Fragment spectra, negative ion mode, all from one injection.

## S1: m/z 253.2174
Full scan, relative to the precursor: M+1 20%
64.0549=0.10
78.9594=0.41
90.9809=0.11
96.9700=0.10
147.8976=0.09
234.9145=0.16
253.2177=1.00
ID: Ion formula probably C16H29O2-. tR 758 s. CE 77.

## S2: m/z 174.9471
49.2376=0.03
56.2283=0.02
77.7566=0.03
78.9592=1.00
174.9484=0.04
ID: Ion formula probably CH4O6PS-. This scan alone may not settle the call. tR 757 s. CE 77.
Peak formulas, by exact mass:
- m/z 174.9484 CH4O6PS- (precursor)
- m/z 78.9592 O3P- loss of CH4O3S

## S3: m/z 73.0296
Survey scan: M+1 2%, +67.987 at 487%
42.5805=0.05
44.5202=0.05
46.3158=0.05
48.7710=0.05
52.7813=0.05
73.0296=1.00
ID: Ion formula C3H5O2-; adduct and structure open. This scan alone may not settle the call. tR 760 s. CE 77.

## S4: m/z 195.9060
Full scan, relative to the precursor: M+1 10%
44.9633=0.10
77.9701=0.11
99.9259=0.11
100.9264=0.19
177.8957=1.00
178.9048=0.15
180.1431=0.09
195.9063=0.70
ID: Reads as inorganic or metal-containing ion. tR 758 s. CE 77.

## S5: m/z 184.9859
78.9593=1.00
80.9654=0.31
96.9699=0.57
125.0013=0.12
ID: [M-H]- of C3H7O7P; a weak lead is 3-phosphoglyceric acid, O=C(O)C(O)COP(=O)(O)O or something close to it. The spectrum may be mixed. tR 754 s. CE 77.
Peak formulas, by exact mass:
- m/z 96.9699 H2O4P- loss of C3H4O3
- m/z 78.9593 O3P- loss of C3H6O4
Chance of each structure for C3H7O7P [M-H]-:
- 0.41 3-phosphoglyceric acid, O=C(O)C(O)COP(=O)(O)O
- 0.14 2-phosphoglyceric acid, O=C(O)C(CO)OP(=O)(O)O
- 0.45 not listed

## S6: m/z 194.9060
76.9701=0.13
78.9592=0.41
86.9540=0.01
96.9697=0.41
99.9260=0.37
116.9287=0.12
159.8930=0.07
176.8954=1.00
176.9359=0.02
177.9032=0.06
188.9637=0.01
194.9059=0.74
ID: Reads as inorganic or metal-containing ion. tR 757 s. CE 77.

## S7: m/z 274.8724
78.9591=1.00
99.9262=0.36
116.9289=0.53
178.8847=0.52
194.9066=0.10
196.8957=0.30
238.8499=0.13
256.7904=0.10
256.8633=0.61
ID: Reads as inorganic or metal-containing ion. tR 757 s. CE 77.

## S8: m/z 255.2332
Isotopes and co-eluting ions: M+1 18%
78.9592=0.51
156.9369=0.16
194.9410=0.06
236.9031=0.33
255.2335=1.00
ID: Ion formula probably C16H31O2-. Much of the strong signal is not assigned to this ion. tR 754 s. CE 77.

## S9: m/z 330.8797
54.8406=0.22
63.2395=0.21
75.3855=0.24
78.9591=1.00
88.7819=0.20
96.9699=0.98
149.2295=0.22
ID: Reads as inorganic or metal-containing ion. tR 755 s. CE 77.

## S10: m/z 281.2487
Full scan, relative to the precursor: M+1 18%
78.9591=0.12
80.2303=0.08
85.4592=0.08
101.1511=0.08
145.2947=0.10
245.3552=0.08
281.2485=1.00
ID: Ion formula C18H33O2-; adduct and structure open. This scan alone may not settle the call. tR 757 s. CE 77.

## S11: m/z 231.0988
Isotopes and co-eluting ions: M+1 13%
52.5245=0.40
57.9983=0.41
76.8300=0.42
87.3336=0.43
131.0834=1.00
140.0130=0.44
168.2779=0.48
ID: [M-H]- of C9H16N2O5; a weak lead is N2-Succinyl-ornithine, NCCCC(NC(=O)CCC(=O)O)C(=O)O or something close to it. Much of the strong signal is not assigned to this ion. tR 755 s. CE 77.

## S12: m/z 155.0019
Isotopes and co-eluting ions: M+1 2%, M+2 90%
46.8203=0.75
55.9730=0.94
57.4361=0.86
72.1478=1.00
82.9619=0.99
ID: Ion formula probably C3H7O5S-. This scan alone may not settle the call. Much of the strong signal is not assigned to this ion. tR 759 s. CE 77.

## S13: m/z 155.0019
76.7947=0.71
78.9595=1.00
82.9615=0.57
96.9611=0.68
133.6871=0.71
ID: Ion formula probably C3H7O5S-. This scan alone may not settle the call. Much of the strong signal is not assigned to this ion. tR 756 s. CE 77.

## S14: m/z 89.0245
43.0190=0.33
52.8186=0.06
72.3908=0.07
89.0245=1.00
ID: Ion formula C3H5O3-; adduct and structure open. This scan alone may not settle the call. tR 757 s. CE 77.
Peak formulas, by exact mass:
- m/z 89.0245 C3H5O3- (precursor)
- m/z 43.0190 C2H3O- loss of CH2O2

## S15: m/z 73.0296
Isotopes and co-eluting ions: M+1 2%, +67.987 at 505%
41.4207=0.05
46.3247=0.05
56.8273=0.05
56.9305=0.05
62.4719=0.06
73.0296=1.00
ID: Ion formula C3H5O2-; adduct and structure open. This scan alone may not settle the call. tR 756 s. CE 77.

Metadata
Organism: Escherichia coli
Mass spectrometer: Thermo Orbitrap Exploris 240
Run details: material: bacterial cell pellet; strain: clinical isolate; time: 0 h; treatment: untreated growth control
Title: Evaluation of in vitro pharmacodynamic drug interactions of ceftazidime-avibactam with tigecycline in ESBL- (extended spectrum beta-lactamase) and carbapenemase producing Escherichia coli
